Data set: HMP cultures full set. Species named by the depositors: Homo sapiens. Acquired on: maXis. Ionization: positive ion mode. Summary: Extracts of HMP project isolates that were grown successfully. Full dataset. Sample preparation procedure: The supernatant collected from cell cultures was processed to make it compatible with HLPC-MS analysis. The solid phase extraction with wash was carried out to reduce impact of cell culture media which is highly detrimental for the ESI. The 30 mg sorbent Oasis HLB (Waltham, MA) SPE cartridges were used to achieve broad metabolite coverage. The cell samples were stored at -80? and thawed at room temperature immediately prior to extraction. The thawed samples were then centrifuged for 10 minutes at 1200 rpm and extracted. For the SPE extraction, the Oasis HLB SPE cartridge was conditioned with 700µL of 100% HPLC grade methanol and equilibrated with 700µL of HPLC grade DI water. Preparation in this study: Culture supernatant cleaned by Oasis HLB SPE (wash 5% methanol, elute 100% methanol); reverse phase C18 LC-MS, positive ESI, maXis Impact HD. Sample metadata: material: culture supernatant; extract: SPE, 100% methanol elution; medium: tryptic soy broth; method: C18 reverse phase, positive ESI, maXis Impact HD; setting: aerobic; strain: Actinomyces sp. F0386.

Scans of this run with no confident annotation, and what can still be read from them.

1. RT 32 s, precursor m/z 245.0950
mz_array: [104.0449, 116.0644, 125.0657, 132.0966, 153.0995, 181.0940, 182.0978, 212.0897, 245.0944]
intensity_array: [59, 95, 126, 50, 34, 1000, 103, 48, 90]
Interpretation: The ion is C10H17N2O3S+. This scan alone may not settle the call. Much of the strong signal is not assigned to this ion.

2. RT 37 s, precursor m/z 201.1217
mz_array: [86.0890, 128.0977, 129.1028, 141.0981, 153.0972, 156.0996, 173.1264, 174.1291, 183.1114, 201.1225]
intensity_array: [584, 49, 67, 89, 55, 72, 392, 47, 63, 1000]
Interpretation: Tentative composition C9H17N2O3+. This scan alone may not settle the call.

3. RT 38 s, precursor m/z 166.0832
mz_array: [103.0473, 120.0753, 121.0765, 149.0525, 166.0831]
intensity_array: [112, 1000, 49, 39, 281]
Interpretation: Ranked ion formulas (unconfirmed): C4H12N3O4+ (50% of fragment height).

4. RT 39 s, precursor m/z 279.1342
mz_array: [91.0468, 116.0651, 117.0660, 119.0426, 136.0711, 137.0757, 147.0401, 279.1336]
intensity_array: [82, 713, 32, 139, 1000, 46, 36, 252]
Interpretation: The ion is C14H19N2O4+. This scan alone may not settle the call. Much of the strong signal is not assigned to this ion.

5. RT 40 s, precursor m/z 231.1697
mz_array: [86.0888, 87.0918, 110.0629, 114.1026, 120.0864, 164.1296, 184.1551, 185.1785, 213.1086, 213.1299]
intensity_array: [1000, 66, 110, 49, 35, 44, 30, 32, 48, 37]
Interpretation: The ion is C11H23N2O3+. This scan alone may not settle the call. Much of the strong signal is not assigned to this ion.

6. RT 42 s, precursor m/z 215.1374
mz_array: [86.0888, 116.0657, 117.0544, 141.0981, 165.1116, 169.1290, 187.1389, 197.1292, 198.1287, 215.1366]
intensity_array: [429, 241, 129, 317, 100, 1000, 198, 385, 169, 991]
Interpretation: The ion is C10H19N2O3+. This scan alone may not settle the call.

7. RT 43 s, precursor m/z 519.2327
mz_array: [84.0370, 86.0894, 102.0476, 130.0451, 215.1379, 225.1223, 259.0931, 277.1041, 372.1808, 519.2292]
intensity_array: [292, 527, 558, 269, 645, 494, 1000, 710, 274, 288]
ann: [null, null, null, null, "C10H19N2O3+", "C11H17N2O3+", "C10H15N2O6+", null, "C19H24N4O4+•", "C21H35N4O11+ (precursor)"]
Interpretation: Likely formula C21H34N4O11 ([M+H]+, ion C21H35N4O11+). This scan alone may not settle the call. Confidence 0.81.

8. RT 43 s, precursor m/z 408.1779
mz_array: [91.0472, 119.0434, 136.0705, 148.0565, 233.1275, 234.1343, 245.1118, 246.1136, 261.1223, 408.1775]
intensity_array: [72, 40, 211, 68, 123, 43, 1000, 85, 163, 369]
ann: [null, null, "C3H10N3O3+", null, "C13H17N2O2+", "C10H20NO5+", "C10H17N2O5+", null, "C14H17N2O3+", "C19H26N3O7+ (precursor)"]
Interpretation: Likely Tyr-Pro-Glu, NC(Cc1ccc(O)cc1)C(=O)N1CCCC1C(=O)NC(CCC(=O)O)C(=O)O or a close isomer (C19H25N3O7, [M+H]+). Likely class: Polypeptides. Confidence 0.76.
Structure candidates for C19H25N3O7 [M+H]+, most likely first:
  Tyr-Pro-Glu, NC(Cc1ccc(O)cc1)C(=O)N1CCCC1C(=O)NC(CCC(=O)O)C(=O)O, p=0.76
  something else, p=0.24

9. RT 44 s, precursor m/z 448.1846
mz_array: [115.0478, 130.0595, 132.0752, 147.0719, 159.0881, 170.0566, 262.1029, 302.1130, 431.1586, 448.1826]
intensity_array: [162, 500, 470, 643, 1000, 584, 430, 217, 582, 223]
ann: [null, "C4H8N3O2+", "C4H10N3O2+", null, "C5H11N4O2+", null, "C9H16N3O6+", "C15H16N3O4+", null, "C20H26N5O7+ (precursor)"]
Interpretation: Tentatively NC(=O)CCC(NC(=O)C(CC(=O)O)NC(=O)C(N)Cc1c[nH]c2ccccc12)C(=O)O or a related isomer (C20H25N5O7, [M+H]+). Likely class: Polypeptides. Confidence 0.70.
Structure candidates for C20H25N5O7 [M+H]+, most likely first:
  NC(=O)CCC(NC(=O)C(CC(=O)O)NC(=O)C(N)Cc1c[nH]c2ccccc12)C(=O)O, p=0.70
  something else, p=0.30

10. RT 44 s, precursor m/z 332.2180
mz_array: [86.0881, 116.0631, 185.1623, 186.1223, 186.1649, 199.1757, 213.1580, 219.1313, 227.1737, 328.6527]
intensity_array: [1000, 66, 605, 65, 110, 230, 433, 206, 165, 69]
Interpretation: The ion is C15H30N3O5+. This scan alone may not settle the call. Much of the strong signal is not assigned to this ion.

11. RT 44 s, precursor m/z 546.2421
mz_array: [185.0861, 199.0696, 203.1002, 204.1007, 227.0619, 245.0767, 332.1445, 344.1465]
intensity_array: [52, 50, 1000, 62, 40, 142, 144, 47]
ann: [null, null, null, null, "C4H11N4O7+", "C9H13N2O6+", "C13H22N3O7+", null]
Interpretation: Likely formula C22H35N5O11 ([M+H]+, ion C22H36N5O11+). This scan alone may not settle the call. Confidence 0.89.
Structure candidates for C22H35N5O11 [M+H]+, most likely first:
  CC(C)C(NC(=O)C(CC(=O)O)NC(=O)C(N)CCC(=O)O)C(=O)N1CCCC1C(=O)NC(CO)C(=O)O (in silico), p=0.08
  CC(C)C(NC(=O)C(CCC(=O)O)NC(=O)C(N)CC(=O)O)C(=O)N1CCCC1C(=O)NC(CO)C(=O)O (in silico), p=0.05
  something else, p=0.87

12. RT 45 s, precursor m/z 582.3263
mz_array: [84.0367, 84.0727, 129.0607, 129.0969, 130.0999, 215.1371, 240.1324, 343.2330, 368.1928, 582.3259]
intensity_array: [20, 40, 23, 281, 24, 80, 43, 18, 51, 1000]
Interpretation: Likely formula C26H43N7O8 ([M+H]+, ion C26H44N7O8+).

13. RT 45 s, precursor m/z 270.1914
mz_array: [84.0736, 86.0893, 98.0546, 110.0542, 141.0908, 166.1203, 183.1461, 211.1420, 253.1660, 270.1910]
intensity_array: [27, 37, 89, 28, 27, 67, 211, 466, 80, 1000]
ann: [null, null, null, null, "C8H13O2+", "C8H14N4+•", null, null, "C12H21N4O2+", "C12H24N5O2+ (precursor)"]
Interpretation: Likely formula C12H23N5O2 ([M+H]+, ion C12H24N5O2+). Confidence 0.72.
Structure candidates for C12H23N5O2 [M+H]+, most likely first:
  cyclo(L-Leu-Arg), CC(C)CC1NC(=O)C(CCCNC(=N)N)NC1=O, p=0.15
  something else, p=0.85

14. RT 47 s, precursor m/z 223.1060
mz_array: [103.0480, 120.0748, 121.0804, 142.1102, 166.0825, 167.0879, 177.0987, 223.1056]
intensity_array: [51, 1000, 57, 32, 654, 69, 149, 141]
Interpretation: Tentative composition C11H15N2O3+. This scan alone may not settle the call. Much of the strong signal is not assigned to this ion.

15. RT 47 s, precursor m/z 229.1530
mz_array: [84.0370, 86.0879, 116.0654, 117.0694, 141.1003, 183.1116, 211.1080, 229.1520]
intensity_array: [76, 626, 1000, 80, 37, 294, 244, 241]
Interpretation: Tentative composition C11H21N2O3+. This scan alone may not settle the call. Much of the strong signal is not assigned to this ion.

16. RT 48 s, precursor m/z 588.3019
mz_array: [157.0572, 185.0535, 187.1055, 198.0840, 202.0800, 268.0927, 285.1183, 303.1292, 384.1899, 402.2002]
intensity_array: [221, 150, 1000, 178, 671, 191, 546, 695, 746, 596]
ann: [null, null, null, null, null, null, null, null, "C21H26N3O4+", null]
Interpretation: Tentative composition C24H42N7O10+. Confidence 0.78.

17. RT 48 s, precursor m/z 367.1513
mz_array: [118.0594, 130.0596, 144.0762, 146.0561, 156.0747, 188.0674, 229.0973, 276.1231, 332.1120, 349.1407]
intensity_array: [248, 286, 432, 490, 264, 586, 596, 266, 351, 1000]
ann: [null, null, null, null, null, null, "C13H13N2O2+", "C15H18NO4+", "C17H18NO6+", "C17H21N2O6+"]
Interpretation: Likely 1-beta-D-Glucopyranosyl-L-tryptophan, NC(Cc1cn(C2OC(CO)C(O)C(O)C2O)c2ccccc12)C(=O)O or a close isomer (C17H22N2O7, [M+H]+). Confidence 0.74.
Structure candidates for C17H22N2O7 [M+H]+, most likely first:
  1-beta-D-Glucopyranosyl-L-tryptophan, NC(Cc1cn(C2OC(CO)C(O)C(O)C2O)c2ccccc12)C(=O)O, p=0.19
  Tryptophan 2-C-mannoside, NC(Cc1c(C2OC(CO)C(O)C(O)C2O)[nH]c2ccccc12)C(=O)O, p=0.11
  something else, p=0.70

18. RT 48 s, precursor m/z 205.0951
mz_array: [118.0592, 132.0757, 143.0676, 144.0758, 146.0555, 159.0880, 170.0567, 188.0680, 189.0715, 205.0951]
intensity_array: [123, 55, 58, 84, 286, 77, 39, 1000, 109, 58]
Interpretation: Mass differences fit NH3 to 188.0680. Ranked ion formulas (unconfirmed): C9H12F3N2+ (36% of fragment height).

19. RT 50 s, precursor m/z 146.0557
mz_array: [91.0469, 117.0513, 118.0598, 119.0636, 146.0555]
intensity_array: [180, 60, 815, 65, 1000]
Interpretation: Mass differences fit CO to 118.0598. Ranked ion formulas (unconfirmed): C4H8N3O3+ (40% of fragment height).

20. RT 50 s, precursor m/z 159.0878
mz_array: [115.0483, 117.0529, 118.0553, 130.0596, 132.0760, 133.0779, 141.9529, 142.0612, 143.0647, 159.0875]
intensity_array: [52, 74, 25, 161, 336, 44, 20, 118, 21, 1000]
ann: [null, null, null, "C4H8N3O2+", "C4H10N3O2+", null, null, "C5H8N3O2+", null, "C5H11N4O2+ (precursor)"]
Interpretation: Tentative composition C5H11N4O2+. Confidence 0.75.

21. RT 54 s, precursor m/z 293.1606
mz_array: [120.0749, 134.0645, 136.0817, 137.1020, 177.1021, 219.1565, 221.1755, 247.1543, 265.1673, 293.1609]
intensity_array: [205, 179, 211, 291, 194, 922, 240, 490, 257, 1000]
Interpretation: The ion is C14H21N4O3+. This scan alone may not settle the call.

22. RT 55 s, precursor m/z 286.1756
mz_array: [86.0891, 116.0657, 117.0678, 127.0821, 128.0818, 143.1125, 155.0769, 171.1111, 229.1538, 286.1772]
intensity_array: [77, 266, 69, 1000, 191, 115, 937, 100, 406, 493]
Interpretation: Likely formula C13H23N3O4 ([M+H]+, ion C13H24N3O4+). Much of the strong signal is not assigned to this ion.

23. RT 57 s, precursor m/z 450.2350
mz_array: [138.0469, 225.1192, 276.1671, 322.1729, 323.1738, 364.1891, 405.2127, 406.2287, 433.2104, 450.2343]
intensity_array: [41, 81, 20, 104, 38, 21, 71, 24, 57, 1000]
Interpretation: Mass differences fit CH3NO to 405.2127. Ranked ion formulas (unconfirmed): C24H33N3NaO4+ (88% of fragment height).

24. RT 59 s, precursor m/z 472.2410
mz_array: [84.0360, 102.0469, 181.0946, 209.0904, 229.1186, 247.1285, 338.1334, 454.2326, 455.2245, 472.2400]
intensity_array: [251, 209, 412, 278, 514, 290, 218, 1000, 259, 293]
ann: [null, "C8H6+•", null, "C10H13N2O3+", "C10H17N2O4+", "C10H19N2O5+", "C15H20N3O6+", null, null, "C20H34N5O8+ (precursor)"]
Interpretation: Tentative composition C20H34N5O8+. This spectrum alone may not be enough to confirm it. Confidence 0.55.

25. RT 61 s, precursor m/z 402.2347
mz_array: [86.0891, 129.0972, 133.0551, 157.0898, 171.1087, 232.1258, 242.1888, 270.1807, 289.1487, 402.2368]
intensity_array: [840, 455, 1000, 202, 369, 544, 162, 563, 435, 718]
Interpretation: Likely formula C17H31N5O6 ([M+H]+, ion C17H32N5O6+).

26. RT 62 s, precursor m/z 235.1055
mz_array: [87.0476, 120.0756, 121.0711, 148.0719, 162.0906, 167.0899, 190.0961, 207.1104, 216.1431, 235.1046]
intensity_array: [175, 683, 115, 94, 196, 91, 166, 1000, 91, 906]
ann: [null, null, null, "C7H11NNaO+", "C10H12NO+", null, null, "C9H16N2NaO2+", null, "C10H16N2NaO3+ (precursor)"]
Interpretation: Tentative composition C10H16N2NaO3+. Confidence 0.69.

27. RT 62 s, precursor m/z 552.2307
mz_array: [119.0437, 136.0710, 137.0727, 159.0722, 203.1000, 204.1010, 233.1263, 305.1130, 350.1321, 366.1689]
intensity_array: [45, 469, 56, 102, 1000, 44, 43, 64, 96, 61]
ann: [null, "C3H10N3O3+", null, null, null, null, null, "C15H17N2O5+", null, "C22H24NO4+"]
Interpretation: Tentatively CC(NC(=O)C(N)CC(=O)O)C(=O)NC(Cc1ccc(O)cc1)C(=O)N1CCCC1C(=O)NC(CO)C(=O)O or a related isomer (C24H33N5O10, [M+H]+). Likely class: Polypeptides. Confidence 0.51.
Structure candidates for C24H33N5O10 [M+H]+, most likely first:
  CC(NC(=O)C(N)CC(=O)O)C(=O)NC(Cc1ccc(O)cc1)C(=O)N1CCCC1C(=O)NC(CO)C(=O)O, p=0.51
  something else, p=0.49

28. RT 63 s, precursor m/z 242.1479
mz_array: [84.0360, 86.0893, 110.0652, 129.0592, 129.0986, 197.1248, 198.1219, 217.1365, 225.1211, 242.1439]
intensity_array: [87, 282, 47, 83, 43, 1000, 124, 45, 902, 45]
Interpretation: Likely formula C11H19N3O3 ([M+H]+, ion C11H20N3O3+). Much of the strong signal is not assigned to this ion.

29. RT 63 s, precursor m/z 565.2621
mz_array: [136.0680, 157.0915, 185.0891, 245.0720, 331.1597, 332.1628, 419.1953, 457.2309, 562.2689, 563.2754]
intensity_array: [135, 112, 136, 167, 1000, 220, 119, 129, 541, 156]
ann: [null, null, "C6H11N5O2+•", null, "C13H23N4O6+", null, null, null, null, null]
Interpretation: Likely formula C25H36N6O9 ([M+H]+, ion C25H37N6O9+). This scan alone may not settle the call. Confidence 0.90.
Structure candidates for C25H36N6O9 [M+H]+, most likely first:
  CC(N)C(=O)NC(Cc1ccc(O)cc1)C(=O)N1CCCC1C(=O)NC(CO)C(=O)NCC(=O)NC(C)C(=O)O (in silico), p=0.08
  CC(NC(=O)CNC(=O)C(CO)NC(=O)C1CCCN1C(=O)C(C)NC(=O)C(N)Cc1ccc(O)cc1)C(=O)O (in silico), p=0.03
  something else, p=0.89

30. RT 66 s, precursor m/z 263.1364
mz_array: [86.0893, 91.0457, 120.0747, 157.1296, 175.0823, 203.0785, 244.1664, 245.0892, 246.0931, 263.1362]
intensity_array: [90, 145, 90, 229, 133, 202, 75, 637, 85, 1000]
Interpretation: Unassigned.
